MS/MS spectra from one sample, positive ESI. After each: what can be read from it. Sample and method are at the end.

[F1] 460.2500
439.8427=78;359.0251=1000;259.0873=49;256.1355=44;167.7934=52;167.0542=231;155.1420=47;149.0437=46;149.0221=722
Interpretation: Likely siloxane background ion. Observed at 8.0 min.

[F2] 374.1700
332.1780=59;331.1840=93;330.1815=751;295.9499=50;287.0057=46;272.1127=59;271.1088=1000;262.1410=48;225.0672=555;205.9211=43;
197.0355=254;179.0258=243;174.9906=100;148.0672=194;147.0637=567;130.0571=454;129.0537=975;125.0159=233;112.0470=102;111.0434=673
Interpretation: Losses from the precursor: CO2 to 330.1815. By mass alone: 129.0537 C6H9O3+, 111.0434 C6H7O2+. Observed at 8.4 min.

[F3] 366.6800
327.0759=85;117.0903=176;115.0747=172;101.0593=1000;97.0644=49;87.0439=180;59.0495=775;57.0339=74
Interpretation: By mass alone: 117.0903 C6H13O2+, 115.0747 C6H11O2+, 101.0593 C5H9O2+, 87.0439 C4H7O2+, 59.0495 C3H7O+. Observed at 8.0 min.

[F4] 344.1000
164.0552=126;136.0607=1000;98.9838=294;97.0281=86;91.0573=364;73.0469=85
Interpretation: By mass alone: 136.0607 C5H6N5+, 97.0281 C5H5O2+. Tentative formulas, best first: C12H18N5O5S+ (score 0.38, explains 59%). Observed at 8.1 min.

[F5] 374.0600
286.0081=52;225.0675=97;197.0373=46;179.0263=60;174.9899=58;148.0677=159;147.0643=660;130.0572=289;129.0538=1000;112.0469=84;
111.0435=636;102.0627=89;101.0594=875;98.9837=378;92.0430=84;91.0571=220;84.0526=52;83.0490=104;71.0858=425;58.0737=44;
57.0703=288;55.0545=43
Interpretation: By mass alone: 129.0538 C6H9O3+, 111.0435 C6H7O2+, 101.0594 C5H9O2+, 83.0490 C5H7O+, 71.0858 C5H11+. Observed at 8.4 min.

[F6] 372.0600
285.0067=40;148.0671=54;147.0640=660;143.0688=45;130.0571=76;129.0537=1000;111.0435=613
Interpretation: By mass alone: 129.0537 C6H9O3+, 111.0435 C6H7O2+. Tentative formulas, best first: C15H15N3NaO5S+ (score 0.09, explains 83%). Observed at 8.0 min.

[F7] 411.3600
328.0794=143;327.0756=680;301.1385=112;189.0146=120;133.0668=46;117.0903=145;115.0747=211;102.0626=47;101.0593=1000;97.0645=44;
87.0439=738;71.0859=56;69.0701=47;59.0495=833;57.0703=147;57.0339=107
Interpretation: By mass alone: 117.0903 C6H13O2+, 115.0747 C6H11O2+, 101.0593 C5H9O2+, 87.0439 C4H7O2+, 59.0495 C3H7O+. Observed at 8.0 min.

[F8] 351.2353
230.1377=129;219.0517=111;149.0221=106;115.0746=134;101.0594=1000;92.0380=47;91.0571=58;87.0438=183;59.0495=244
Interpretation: C17H35O7+; most likely C17H34O7 as [M+H]+. No structure assigned. Observed at 8.0 min.
Peak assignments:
- m/z 59.0495 C3H7O+
- m/z 87.0438 C4H7O2+
- m/z 101.0594 C5H9O2+
- m/z 115.0746 C6H11O2+

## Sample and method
Organism: Theonella swinhoei
Mass spectrometer: Q Exactive
Strain: yellow chemotype
Material: whole sponge extract
Data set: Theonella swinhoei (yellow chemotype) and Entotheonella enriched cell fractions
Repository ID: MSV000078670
